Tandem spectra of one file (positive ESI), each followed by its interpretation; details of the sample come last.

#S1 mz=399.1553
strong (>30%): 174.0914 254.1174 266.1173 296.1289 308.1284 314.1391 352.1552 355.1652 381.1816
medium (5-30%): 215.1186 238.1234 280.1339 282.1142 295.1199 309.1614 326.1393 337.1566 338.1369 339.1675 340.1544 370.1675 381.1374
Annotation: Mass differences fit CO2 to 355.1652. Candidate ion formulas, none certain: C21H23N2O6+ (85% of fragment height). RT 91 s.

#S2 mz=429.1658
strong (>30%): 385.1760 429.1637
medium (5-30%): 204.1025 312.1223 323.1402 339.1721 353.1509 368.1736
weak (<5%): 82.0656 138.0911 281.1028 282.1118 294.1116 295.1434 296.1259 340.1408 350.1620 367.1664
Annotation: Mass differences fit CO2 to 385.1760. Low-mass fragments fit 82.0656 C5H8N+. Candidate ion formulas, none certain: C22H25N2O7+ (100% of fragment height). RT 92 s.

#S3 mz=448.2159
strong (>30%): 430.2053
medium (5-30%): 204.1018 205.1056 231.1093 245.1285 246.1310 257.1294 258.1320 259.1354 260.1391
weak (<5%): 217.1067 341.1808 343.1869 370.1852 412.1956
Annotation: Ion formula probably C23H31N2O7+. What was isolated is the M+1 isotope of that ion. RT 93 s.

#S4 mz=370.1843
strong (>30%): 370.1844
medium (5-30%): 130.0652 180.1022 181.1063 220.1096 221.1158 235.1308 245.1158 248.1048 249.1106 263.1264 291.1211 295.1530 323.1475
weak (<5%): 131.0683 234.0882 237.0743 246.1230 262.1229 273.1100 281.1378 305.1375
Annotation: Ion formula probably C21H25N2O4+. What was isolated is the M+1 isotope of that ion. RT 93 s.

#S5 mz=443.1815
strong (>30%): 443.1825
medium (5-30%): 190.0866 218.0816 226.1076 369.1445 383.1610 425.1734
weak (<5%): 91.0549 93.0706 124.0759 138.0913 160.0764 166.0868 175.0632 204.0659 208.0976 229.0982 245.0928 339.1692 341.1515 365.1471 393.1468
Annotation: Likely formula C23H26N2O7 ([M+H]+, ion C23H27N2O7+). (p = 0.82). RT 95 s.
Fragment ions: 443.1825 C23H27N2O7+ (precursor); 425.1734 C23H25N2O6+ (H2O lost); 393.1468 C22H21N2O5+ (CH6O2 lost); 383.1610 C21H23N2O5+ (C2H4O2 lost); 369.1445 C20H21N2O5+ (C3H6O2 lost); 341.1515 C19H21N2O4+; 245.0928 C13H13N2O3+; 229.0982 C13H13N2O2+; 226.1076 C11H16NO4+; 218.0816 C12H12NO3+; 208.0976 C11H14NO3+; 204.0659 C11H10NO3+; 190.0866 C11H12NO2+; 166.0868 C9H12NO2+; 160.0764 C10H10NO+; 138.0913 C8H12NO+; 124.0759 C7H10NO+; 93.0706 C7H9+; 91.0549 C7H7+

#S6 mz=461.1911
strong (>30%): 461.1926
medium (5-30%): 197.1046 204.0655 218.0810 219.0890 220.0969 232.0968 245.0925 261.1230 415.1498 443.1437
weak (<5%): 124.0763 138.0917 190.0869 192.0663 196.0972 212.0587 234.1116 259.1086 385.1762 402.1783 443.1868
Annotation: Likely formula C23H28N2O8 ([M+H]+, ion C23H29N2O8+). A better scan would help confirm this. (p = 0.86). RT 97 s.
Fragment ions: 461.1926 C23H29N2O8+ (precursor); 415.1498 C21H23N2O7+ (C2H6O lost); 402.1783 C21H26N2O6+•; 385.1762 C21H25N2O5+ (C2H4O3 lost); 261.1230 C14H17N2O3+; 259.1086 C14H15N2O3+; 245.0925 C13H13N2O3+; 232.0968 C13H14NO3+; 220.0969 C12H14NO3+; 219.0890 C12H13NO3+•; 218.0810 C12H12NO3+; 212.0587 C12H8N2O2+•; 204.0655 C11H10NO3+; 197.1046 C10H15NO3+•; 196.0972 C10H14NO3+; 192.0663 C10H10NO3+; 190.0869 C11H12NO2+; 138.0917 C8H12NO+; 124.0763 C7H10NO+

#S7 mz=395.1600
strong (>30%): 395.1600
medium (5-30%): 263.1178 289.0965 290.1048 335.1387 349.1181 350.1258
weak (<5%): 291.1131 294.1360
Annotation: Mass differences fit C2H6O to 349.1181, C2H4O2 to 335.1387, C5H8O4 to 263.1178. Candidate ion formulas, none certain: C22H23N2O5+ (100% of fragment height). Top candidate: [M+H]+ of C22H22N2O5. Assuming C22H23N2O5+: assigned ions: 349.1181 C20H17N2O4+, 335.1387 C20H19N2O3+, 291.1131 C18H15N2O2+, 290.1048 C15H16NO5+, 263.1178 C17H15N2O+. RT 97 s.

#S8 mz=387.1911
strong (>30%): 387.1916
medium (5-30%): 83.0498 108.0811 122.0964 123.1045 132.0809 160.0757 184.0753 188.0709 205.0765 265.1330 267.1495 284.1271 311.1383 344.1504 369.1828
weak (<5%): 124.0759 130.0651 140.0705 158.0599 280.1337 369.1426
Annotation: Likely formula C21H26N2O5 ([M+H]+, ion C21H27N2O5+). (p = 0.80). RT 98 s.
Structure candidates for C21H26N2O5 [M+H]+, most likely first: COC(=O)C1C(O)OC(C)C2CN3CCC4(C(=O)Nc5ccccc54)C3CC21, p=0.13; something else, p=0.87
Fragment ions: 387.1916 C21H27N2O5+ (precursor); 369.1828 C21H25N2O4+ (H2O lost); 344.1504 C19H22NO5+ (C2H5N lost); 311.1383 C18H19N2O3+ (C3H8O2 lost); 280.1337 C18H18NO2+; 267.1495 C17H19N2O+; 265.1330 C17H17N2O+; 205.0765 C14H9N2+; 188.0709 C11H10NO2+; 184.0753 C12H10NO+; 160.0757 C10H10NO+; 158.0599 C10H8NO+; 140.0705 C7H10NO2+; 132.0809 C9H10N+; 130.0651 C9H8N+; 124.0759 C7H10NO+; 122.0964 C8H12N+; 108.0811 C7H10N+; 83.0498 C5H7O+

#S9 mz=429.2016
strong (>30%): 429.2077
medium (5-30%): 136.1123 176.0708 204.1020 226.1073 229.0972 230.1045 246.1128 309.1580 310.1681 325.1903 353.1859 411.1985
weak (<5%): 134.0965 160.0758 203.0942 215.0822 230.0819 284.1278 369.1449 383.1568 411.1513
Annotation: Low-mass fragments fit 136.1123 C9H14N+, 134.0965 C9H12N+. Candidate ion formulas, none certain: C23H29N2O6+ (87% of fragment height). RT 98 s.

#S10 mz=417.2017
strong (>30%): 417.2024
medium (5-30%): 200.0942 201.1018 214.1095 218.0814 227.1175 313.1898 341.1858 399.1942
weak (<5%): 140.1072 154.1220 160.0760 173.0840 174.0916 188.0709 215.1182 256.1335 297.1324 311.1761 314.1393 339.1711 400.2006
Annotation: Likely formula C22H28N2O6 ([M+H]+, ion C22H29N2O6+). (p = 0.81). RT 99 s.
Fragment ions: 417.2024 C22H29N2O6+ (precursor); 400.2006 C22H28N2O5+•; 399.1942 C22H27N2O5+ (H2O lost); 341.1858 C20H25N2O3+ (C2H4O3 lost); 339.1711 C20H23N2O3+ (C2H6O3 lost); 314.1393 C18H20NO4+; 311.1761 C19H23N2O2+; 256.1335 C16H18NO2+; 227.1175 C14H15N2O+; 218.0814 C12H12NO3+; 215.1182 C13H15N2O+; 214.1095 C10H16NO4+; 201.1018 C12H13N2O+; 200.0942 C12H12N2O+•; 188.0709 C11H10NO2+; 174.0916 C11H12NO+; 173.0840 C11H11NO+•; 160.0760 C10H10NO+; 140.1072 C8H14NO+

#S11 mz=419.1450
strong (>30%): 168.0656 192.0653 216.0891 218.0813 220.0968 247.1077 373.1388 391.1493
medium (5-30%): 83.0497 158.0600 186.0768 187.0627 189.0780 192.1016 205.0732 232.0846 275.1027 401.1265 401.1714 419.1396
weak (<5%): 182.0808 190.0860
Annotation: Mass differences fit CO to 391.1493, CH2O2 to 373.1388. Candidate ion formulas, none certain: C20H23N2O8+ (95% of fragment height). Top candidate: [M+H]+ of C20H22N2O8. Assuming C20H23N2O8+: main product ions: 391.1493 C19H23N2O7+, 373.1388 C19H21N2O6+, 275.1027 C14H15N2O4+, 247.1077 C13H15N2O3+, 220.0968 C12H14NO3+, 218.0813 C12H12NO3+, 216.0891 C9H14NO5+, 192.1016 C11H14NO2+, 192.0653 C10H10NO3+, 190.0860 C11H12NO2+, 186.0768 C8H12NO4+, 182.0808 C9H12NO3+, 168.0656 C8H10NO3+, 158.0600 C10H8NO+, 83.0497 C5H7O+. RT 99 s.

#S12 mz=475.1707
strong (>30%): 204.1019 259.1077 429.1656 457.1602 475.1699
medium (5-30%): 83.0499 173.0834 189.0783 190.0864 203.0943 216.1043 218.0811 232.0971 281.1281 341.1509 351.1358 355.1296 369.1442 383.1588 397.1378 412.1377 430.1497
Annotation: Likely formula C23H26N2O9 ([M+H]+, ion C23H27N2O9+). A better scan would help confirm this. (p = 0.88). RT 99 s.
Fragment ions: 475.1699 C23H27N2O9+ (precursor); 457.1602 C23H25N2O8+ (H2O lost); 430.1497 C22H24NO8+ (CH3NO lost); 429.1656 C22H25N2O7+ (CH2O2 lost); 397.1378 C18H23NO9+•; 355.1296 C19H19N2O5+; 351.1358 C20H19N2O4+; 341.1509 C19H21N2O4+; 281.1281 C17H17N2O2+; 259.1077 C14H15N2O3+; 232.0971 C13H14NO3+; 218.0811 C12H12NO3+; 216.1043 C13H14NO2+; 204.1019 C12H14NO2+; 203.0943 C12H13NO2+•; 190.0864 C11H12NO2+; 173.0834 C11H11NO+•; 83.0499 C5H7O+

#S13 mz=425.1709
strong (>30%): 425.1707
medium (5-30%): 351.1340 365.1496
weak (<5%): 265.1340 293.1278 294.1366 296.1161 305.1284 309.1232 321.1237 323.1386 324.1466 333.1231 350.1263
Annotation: Likely formula C23H24N2O6 ([M+H]+, ion C23H25N2O6+). (p = 0.71). RT 101 s.
Fragment ions: 425.1707 C23H25N2O6+ (precursor); 365.1496 C21H21N2O4+ (C2H4O2 lost); 351.1340 C20H19N2O4+ (C3H6O2 lost); 350.1263 C20H18N2O4+•; 333.1231 C20H17N2O3+ (C3H8O3 lost); 323.1386 C19H19N2O3+; 321.1237 C19H17N2O3+; 309.1232 C18H17N2O3+; 305.1284 C19H17N2O2+; 296.1161 C14H18NO6+; 294.1366 C15H20NO5+; 265.1340 C17H17N2O+

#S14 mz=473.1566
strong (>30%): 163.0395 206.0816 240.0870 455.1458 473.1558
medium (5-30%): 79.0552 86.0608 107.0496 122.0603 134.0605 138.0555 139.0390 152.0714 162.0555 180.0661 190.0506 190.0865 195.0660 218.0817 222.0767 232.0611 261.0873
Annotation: Mass differences fit H2O to 455.1458. Candidate ion formulas, none certain: C23H25N2O9+ (100% of fragment height); C24H29N2O4S2+ (100% of fragment height). Top candidate: [M+H]+ of C23H24N2O9. Assuming C23H25N2O9+: fragment formulas: 455.1458 C23H23N2O8+, 261.0873 C13H13N2O4+, 240.0870 C11H14NO5+, 232.0611 C12H10NO4+, 222.0767 C11H12NO4+, 218.0817 C12H12NO3+, 206.0816 C11H12NO3+, 195.0660 C10H11O4+, 190.0865 C11H12NO2+, 190.0506 C10H8NO3+, 180.0661 C9H10NO3+, 163.0395 C9H7O3+, 162.0555 C9H8NO2+, 152.0714 C8H10NO2+, 139.0390 C7H7O3+, 138.0555 C7H8NO2+, 134.0605 C8H8NO+, 122.0603 C7H8NO+, 107.0496 C7H7O+, 86.0608 C4H8NO+, 79.0552 C6H7+. RT 106 s.

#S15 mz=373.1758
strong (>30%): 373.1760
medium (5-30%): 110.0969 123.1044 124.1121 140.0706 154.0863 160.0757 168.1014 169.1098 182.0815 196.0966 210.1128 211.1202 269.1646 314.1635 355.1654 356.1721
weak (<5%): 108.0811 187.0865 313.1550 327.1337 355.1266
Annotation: Likely formula C20H24N2O5 ([M+H]+, ion C20H25N2O5+). (p = 0.82). RT 110 s.
Fragment ions: 373.1760 C20H25N2O5+ (precursor); 356.1721 C20H24N2O4+•; 355.1654 C20H23N2O4+ (H2O lost); 327.1337 C18H19N2O4+ (C2H6O lost); 314.1635 C18H22N2O3+•; 313.1550 C18H21N2O3+ (C2H4O2 lost); 269.1646 C17H21N2O+; 211.1202 C11H17NO3+•; 210.1128 C11H16NO3+; 196.0966 C10H14NO3+; 187.0865 C11H11N2O+; 182.0815 C9H12NO3+; 160.0757 C10H10NO+; 154.0863 C8H12NO2+; 140.0706 C7H10NO2+; 124.1121 C8H14N+; 110.0969 C7H12N+; 108.0811 C7H10N+

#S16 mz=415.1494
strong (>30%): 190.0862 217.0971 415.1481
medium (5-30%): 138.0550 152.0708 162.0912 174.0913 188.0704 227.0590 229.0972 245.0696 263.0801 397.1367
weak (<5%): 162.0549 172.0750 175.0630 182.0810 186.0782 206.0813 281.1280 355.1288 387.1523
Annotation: Candidate ion formulas, none certain: C21H23N2O7+ (92% of fragment height). Top candidate: [M+H]+ of C21H22N2O7. Assuming C21H23N2O7+: fragment formulas: 355.1288 C19H19N2O5+, 281.1280 C17H17N2O2+, 229.0972 C13H13N2O2+, 217.0971 C12H13N2O2+, 206.0813 C11H12NO3+, 190.0862 C11H12NO2+, 188.0704 C11H10NO2+, 186.0782 C8H12NO4+, 182.0810 C9H12NO3+, 174.0913 C11H12NO+, 162.0912 C10H12NO+, 162.0549 C9H8NO2+, 152.0708 C8H10NO2+, 138.0550 C7H8NO2+. RT 111 s.

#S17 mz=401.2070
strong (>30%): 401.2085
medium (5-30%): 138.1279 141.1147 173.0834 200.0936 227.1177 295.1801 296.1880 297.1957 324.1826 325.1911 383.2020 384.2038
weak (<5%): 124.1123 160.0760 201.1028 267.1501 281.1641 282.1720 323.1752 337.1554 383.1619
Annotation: Ion formula probably C22H29N2O5+. (p = 0.57). RT 111 s.
Fragment ions: 401.2085 C22H29N2O5+ (precursor); 337.1554 C20H21N2O3+ (C2H8O2 lost); 325.1911 C20H25N2O2+ (C2H4O3 lost); 324.1826 C17H26NO5+ (C5H3N lost); 323.1752 C20H23N2O2+ (C2H6O3 lost); 297.1957 C19H25N2O+; 296.1880 C16H26NO4+; 295.1801 C19H23N2O+; 282.1720 C15H24NO4+; 267.1501 C17H19N2O+; 227.1177 C14H15N2O+; 201.1028 C12H13N2O+; 200.0936 C9H14NO4+; 173.0834 C11H11NO+•; 160.0760 C10H10NO+; 138.1279 C9H16N+; 124.1123 C8H14N+

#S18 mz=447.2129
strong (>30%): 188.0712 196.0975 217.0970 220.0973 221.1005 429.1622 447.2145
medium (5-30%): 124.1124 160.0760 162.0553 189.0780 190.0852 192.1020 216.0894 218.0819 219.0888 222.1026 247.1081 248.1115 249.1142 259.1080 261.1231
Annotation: Ion formula probably C23H31N2O7+. This ion alone may not settle the call. (p = 0.74). RT 113 s.
Fragment ions: 447.2145 C23H31N2O7+ (precursor); 261.1231 C14H17N2O3+; 259.1080 C14H15N2O3+; 249.1142 C14H17O4+; 247.1081 C13H15N2O3+; 220.0973 C12H14NO3+; 219.0888 C9H15O6+; 218.0819 C12H12NO3+; 217.0970 C12H13N2O2+; 216.0894 C12H12N2O2+•; 196.0975 C10H14NO3+; 192.1020 C11H14NO2+; 189.0780 C8H13O5+; 188.0712 C11H10NO2+; 162.0553 C9H8NO2+; 160.0760 C10H10NO+; 124.1124 C8H14N+

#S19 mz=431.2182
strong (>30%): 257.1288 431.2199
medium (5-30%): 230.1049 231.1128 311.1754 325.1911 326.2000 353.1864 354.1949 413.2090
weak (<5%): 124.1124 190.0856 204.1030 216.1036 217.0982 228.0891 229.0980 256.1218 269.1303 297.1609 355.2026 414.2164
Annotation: Ion formula probably C23H31N2O6+. (p = 0.80). RT 113 s.
Fragment ions: 431.2199 C23H31N2O6+ (precursor); 414.2164 C23H30N2O5+•; 413.2090 C23H29N2O5+ (H2O lost); 355.2026 C21H27N2O3+ (C2H4O3 lost); 353.1864 C21H25N2O3+ (C2H6O3 lost); 325.1911 C20H25N2O2+; 311.1754 C19H23N2O2+; 297.1609 C18H21N2O2+; 269.1303 C16H17N2O2+; 257.1288 C15H17N2O2+; 231.1128 C13H15N2O2+; 230.1049 C10H16NO5+; 229.0980 C13H13N2O2+; 228.0891 C10H14NO5+; 217.0982 C12H13N2O2+; 216.1036 C13H14NO2+; 204.1030 C12H14NO2+; 124.1124 C8H14N+

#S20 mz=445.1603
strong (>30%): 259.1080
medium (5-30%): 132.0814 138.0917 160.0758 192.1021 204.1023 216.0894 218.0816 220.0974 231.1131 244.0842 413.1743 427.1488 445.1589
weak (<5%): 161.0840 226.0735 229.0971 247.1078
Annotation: Ion formula probably C22H25N2O8+. (p = 0.76). RT 117 s.
Fragment ions: 445.1589 C22H25N2O8+ (precursor); 259.1080 C14H15N2O3+; 247.1078 C13H15N2O3+; 244.0842 C10H14NO6+; 231.1131 C13H15N2O2+; 229.0971 C13H13N2O2+; 226.0735 C10H12NO5+; 220.0974 C12H14NO3+; 218.0816 C12H12NO3+; 204.1023 C12H14NO2+; 192.1021 C11H14NO2+; 160.0758 C10H10NO+; 138.0917 C8H12NO+; 132.0814 C9H10N+

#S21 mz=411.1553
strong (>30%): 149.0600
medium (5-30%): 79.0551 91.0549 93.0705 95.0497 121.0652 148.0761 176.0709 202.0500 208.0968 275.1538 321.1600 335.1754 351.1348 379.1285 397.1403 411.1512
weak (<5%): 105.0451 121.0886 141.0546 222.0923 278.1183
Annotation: Likely formula C22H22N2O6 ([M+H]+, ion C22H23N2O6+). (p = 0.80). RT 117 s.
Structure candidates for C22H22N2O6 [M+H]+, most likely first: COc1cc(C(=O)OCC(=O)N(CCC#N)c2ccc3c(c2)OCCO3)ccc1C, p=0.07; CCN(Cc1ccc2c(c1)OCCO2)C(=O)COC(=O)COc1ccc(C#N)cc1, p=0.03; something else, p=0.90
Fragment ions: 397.1403 C21H21N2O6+ (CH2 lost); 379.1285 C21H19N2O5+ (CH4O lost); 351.1348 C20H19N2O4+ (C2H4O2 lost); 321.1600 C20H21N2O2+ (C2H2O4 lost); 278.1183 C18H16NO2+; 275.1538 C19H19N2+; 222.0923 C15H12NO+; 208.0968 C11H14NO3+; 202.0500 C11H8NO3+; 176.0709 C10H10NO2+; 149.0600 C9H9O2+; 148.0761 C9H10NO+; 141.0546 C7H9O3+; 121.0652 C8H9O+; 105.0451 C6H5N2+; 95.0497 C6H7O+; 93.0705 C7H9+; 91.0549 C7H7+; 79.0551 C6H7+

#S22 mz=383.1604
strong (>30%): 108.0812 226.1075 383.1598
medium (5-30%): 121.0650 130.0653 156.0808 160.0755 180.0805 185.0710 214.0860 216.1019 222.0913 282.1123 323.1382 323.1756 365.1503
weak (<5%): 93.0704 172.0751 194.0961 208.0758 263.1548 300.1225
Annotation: Likely formula C21H22N2O5 ([M+H]+, ion C21H23N2O5+). (p = 0.81). RT 118 s.
Structure candidates for C21H22N2O5 [M+H]+, most likely first: CC(=O)OC1C2C3CC4C5=[N+]([O-])c6ccccc6C51CC2[N+]4([O-])C(C)C3C=O, p=0.11; something else, p=0.89
Fragment ions: 383.1598 C21H23N2O5+ (precursor); 365.1503 C21H21N2O4+ (H2O lost); 323.1382 C19H19N2O3+ (C2H4O2 lost); 300.1225 C17H18NO4+ (C4H5NO lost); 282.1123 C17H16NO3+; 263.1548 C18H19N2+; 226.1075 C11H16NO4+; 222.0913 C15H12NO+; 216.1019 C13H14NO2+; 214.0860 C13H12NO2+; 208.0758 C14H10NO+; 194.0961 C14H12N+; 185.0710 C11H9N2O+; 180.0805 C13H10N+; 160.0755 C10H10NO+; 156.0808 C11H10N+; 130.0653 C9H8N+; 121.0650 C8H9O+; 108.0812 C7H10N+; 93.0704 C7H9+

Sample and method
Organism: Tabernaemontana coffeoides
MS platform: Q Exactive
Preparation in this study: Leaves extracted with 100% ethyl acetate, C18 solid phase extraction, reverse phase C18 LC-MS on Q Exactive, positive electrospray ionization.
Extract: ethyl acetate (100%)
Method: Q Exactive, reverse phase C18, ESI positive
Material: leaves
Project: sdiv ecometabolomics toydataset
Repository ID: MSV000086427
